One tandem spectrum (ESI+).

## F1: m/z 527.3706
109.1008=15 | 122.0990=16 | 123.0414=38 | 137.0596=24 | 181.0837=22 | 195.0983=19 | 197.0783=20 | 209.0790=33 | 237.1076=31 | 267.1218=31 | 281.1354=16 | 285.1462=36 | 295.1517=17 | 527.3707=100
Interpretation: Low-mass fragments fit 109.1008 C8H13+. It comes off at 412 s.

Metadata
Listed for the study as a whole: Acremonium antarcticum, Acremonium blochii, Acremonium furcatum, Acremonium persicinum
Mass spectrometer: impact HD
Preparation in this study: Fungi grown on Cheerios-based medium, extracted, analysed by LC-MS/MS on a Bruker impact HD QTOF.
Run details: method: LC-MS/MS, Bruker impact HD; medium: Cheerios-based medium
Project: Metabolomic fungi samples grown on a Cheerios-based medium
